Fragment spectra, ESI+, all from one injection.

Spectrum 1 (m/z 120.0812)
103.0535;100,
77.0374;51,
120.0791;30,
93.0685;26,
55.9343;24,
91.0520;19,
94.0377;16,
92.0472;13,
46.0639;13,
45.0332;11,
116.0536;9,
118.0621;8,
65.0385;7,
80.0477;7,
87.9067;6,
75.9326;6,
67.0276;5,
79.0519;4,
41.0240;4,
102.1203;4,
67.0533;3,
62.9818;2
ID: By mass alone: 103.0535 C8H7+, 65.0385 C5H5+.

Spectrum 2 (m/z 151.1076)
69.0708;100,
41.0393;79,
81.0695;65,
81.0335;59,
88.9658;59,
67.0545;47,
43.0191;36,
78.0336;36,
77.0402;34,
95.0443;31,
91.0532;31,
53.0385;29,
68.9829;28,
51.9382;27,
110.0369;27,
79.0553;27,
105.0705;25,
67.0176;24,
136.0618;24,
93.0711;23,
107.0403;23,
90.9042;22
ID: Mass differences fit C4H8 to 95.0443.

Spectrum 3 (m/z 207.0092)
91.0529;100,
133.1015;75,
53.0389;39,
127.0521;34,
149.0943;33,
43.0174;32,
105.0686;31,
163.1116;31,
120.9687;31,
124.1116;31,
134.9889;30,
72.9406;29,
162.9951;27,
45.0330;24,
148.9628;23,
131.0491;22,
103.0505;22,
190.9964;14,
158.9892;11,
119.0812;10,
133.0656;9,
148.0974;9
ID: Mass differences fit SO3 to 127.0521. By mass alone: 53.0389 C4H5+, 43.0174 C2H3O+.

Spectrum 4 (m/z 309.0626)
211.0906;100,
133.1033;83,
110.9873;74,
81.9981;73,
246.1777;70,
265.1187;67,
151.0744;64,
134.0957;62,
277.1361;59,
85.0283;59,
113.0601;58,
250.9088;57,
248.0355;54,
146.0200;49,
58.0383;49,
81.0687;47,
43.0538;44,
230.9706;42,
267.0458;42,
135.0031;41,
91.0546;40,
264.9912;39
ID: By mass alone: 134.0957 C9H12N+, 113.0601 C6H9O2+, 91.0546 C7H7+, 85.0283 C4H5O2+, 43.0538 C3H7+.

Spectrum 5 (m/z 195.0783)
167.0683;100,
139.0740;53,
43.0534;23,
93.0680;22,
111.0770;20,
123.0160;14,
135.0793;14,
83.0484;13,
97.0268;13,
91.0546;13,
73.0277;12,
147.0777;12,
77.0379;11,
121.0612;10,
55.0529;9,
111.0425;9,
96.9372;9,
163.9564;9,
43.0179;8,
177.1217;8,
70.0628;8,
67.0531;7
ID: By mass alone: 91.0546 C7H7+, 77.0379 C6H5+, 73.0277 C3H5O2+, 43.0534 C3H7+, 43.0179 C2H3O+.

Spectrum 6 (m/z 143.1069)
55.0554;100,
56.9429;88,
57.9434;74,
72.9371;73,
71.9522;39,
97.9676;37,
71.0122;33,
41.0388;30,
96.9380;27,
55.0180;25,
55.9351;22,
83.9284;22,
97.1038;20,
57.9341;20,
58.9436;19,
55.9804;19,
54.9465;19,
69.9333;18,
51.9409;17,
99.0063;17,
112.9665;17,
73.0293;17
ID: By mass alone: 71.0122 C3H3O2+, 55.0180 C3H3O+, 41.0388 C3H5+.

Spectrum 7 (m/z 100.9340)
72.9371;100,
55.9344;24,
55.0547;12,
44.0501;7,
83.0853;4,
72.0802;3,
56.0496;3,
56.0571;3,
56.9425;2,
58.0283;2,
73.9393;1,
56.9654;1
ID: Unknown.

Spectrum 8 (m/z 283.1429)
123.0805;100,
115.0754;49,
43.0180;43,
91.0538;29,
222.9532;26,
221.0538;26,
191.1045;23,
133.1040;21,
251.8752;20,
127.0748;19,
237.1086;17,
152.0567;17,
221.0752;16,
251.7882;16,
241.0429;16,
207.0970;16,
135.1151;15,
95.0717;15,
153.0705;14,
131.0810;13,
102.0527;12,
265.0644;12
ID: Ranked ion formulas (unconfirmed): C17H19N2O2+ (score 0.32, explains 42%). By mass alone: 153.0705 C12H9+, 131.0810 C5H11N2O2+, 123.0805 C8H11O+, 115.0754 C6H11O2+, 91.0538 C7H7+, 43.0180 C2H3O+.

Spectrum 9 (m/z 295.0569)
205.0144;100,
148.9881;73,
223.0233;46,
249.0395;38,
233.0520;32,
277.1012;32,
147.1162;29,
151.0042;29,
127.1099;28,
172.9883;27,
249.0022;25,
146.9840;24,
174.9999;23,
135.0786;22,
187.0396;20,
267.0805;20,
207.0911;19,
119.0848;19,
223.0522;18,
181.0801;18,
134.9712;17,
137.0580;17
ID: No annotation.

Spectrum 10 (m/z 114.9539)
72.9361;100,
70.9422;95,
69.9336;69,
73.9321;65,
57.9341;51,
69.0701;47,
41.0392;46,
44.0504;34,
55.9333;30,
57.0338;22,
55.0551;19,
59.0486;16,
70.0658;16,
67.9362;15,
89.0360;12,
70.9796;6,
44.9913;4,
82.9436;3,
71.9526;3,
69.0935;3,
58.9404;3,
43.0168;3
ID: Reads as inorganic or metal-containing ion.

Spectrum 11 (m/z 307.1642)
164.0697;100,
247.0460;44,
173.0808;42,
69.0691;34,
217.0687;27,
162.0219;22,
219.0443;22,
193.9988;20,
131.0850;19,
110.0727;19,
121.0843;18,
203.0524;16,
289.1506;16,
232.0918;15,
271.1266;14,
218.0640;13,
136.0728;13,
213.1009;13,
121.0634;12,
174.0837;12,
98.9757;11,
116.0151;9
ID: Tentative composition C16H23N2O4+.

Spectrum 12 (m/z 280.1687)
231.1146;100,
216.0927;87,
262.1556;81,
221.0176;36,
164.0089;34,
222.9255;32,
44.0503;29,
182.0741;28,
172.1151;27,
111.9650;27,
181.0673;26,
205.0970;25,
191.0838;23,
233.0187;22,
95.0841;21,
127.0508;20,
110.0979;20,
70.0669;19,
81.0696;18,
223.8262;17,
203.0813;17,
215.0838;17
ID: The ion is C19H22NO+.

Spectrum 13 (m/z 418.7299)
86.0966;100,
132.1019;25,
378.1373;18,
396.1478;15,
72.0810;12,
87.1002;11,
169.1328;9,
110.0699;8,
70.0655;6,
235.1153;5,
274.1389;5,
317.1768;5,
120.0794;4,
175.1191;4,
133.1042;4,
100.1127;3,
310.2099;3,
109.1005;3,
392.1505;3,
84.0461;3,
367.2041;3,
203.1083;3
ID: By mass alone: 132.1019 C6H14NO2+, 86.0966 C5H12N+, 72.0810 C4H10N+, 70.0655 C4H8N+.

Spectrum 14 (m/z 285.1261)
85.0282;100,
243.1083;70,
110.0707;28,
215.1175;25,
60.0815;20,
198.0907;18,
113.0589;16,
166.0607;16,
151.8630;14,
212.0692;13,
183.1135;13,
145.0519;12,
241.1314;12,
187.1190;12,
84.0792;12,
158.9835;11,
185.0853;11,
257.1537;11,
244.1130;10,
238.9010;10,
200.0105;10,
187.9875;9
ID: Tentative composition C13H21N2O3S+.

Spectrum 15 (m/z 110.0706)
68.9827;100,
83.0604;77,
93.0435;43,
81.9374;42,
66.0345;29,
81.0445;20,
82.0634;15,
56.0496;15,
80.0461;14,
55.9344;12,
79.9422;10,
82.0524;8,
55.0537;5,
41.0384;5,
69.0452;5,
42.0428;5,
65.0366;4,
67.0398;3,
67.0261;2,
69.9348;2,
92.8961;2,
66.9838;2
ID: Mass differences fit NH3 to 93.0435, HCN to 83.0604. By mass alone: 83.0604 C4H7N2+, 81.0445 C4H5N2+, 66.0345 C4H4N+, 56.0496 C3H6N+, 55.0537 C4H7+.

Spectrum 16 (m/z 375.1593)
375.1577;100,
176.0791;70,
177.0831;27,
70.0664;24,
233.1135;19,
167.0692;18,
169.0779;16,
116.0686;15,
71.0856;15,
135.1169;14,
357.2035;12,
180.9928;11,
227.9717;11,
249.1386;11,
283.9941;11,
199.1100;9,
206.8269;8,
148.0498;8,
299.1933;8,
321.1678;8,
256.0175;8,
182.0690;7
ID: By mass alone: 135.1169 C10H15+, 71.0856 C5H11+.

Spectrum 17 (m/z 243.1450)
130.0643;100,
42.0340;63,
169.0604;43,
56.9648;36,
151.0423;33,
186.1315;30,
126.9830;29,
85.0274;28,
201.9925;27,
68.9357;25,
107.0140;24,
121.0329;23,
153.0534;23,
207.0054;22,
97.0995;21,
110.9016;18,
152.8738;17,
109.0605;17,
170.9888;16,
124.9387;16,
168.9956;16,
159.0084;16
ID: By mass alone: 169.0604 C7H9N2O3+, 42.0340 C2H4N+.

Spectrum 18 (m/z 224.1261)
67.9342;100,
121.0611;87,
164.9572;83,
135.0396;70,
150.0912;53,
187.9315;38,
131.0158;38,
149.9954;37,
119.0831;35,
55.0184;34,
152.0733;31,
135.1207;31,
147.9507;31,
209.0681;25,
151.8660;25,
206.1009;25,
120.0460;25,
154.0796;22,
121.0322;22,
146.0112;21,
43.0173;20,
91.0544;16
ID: By mass alone: 150.0912 C9H12NO+, 55.0184 C3H3O+, 43.0173 C2H3O+.

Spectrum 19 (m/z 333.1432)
215.1167;100 = C13H15N2O+,
315.1300;49,
287.1349;32,
85.0280;24 = C4H5O2+,
164.1055;17,
70.0655;15 = C4H8N+,
148.1114;14 = C10H14N+,
113.0596;13 = C6H9O2+,
333.1438;13 = C17H21N2O5+ (precursor),
192.1024;12 = C11H14NO2+,
205.0328;12,
207.0075;10,
283.0992;9,
241.0979;9 = C14H13N2O2+ loss of C3H8O3,
86.0320;9,
257.1524;9,
55.0176;9 = C3H3O+,
157.0069;8,
301.1335;8,
256.1612;7,
317.1624;7,
261.0151;7
ID: Tentative composition C17H21N2O5+.

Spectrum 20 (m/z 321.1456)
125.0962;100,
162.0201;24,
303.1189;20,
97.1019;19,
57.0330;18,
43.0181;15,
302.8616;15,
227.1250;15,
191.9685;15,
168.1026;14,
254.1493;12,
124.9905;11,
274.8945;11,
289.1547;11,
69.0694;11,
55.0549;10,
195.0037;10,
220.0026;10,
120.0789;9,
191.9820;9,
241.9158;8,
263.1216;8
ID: By mass alone: 125.0962 C8H13O+, 97.1019 C7H13+, 69.0694 C5H9+, 57.0330 C3H5O+, 55.0549 C4H7+, 43.0181 C2H3O+.

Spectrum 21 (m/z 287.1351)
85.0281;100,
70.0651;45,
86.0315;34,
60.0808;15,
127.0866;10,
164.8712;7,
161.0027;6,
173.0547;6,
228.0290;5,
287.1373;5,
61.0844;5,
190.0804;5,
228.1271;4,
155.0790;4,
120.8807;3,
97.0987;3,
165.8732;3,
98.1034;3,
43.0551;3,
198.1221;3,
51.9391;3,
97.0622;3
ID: By mass alone: 173.0547 C6H9N2O4+, 127.0866 C6H11N2O+, 85.0281 C4H5O2+, 70.0651 C4H8N+, 60.0808 C3H10N+.

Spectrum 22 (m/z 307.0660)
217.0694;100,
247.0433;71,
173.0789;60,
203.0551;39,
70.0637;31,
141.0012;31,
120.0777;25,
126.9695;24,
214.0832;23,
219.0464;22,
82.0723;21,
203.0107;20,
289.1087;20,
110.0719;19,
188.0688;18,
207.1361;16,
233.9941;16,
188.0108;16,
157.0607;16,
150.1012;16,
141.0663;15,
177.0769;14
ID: By mass alone: 157.0607 C6H9N2O3+.

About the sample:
Organism: Homo sapiens
Acquired on: 6545 Q-TOF LC/MS
Title: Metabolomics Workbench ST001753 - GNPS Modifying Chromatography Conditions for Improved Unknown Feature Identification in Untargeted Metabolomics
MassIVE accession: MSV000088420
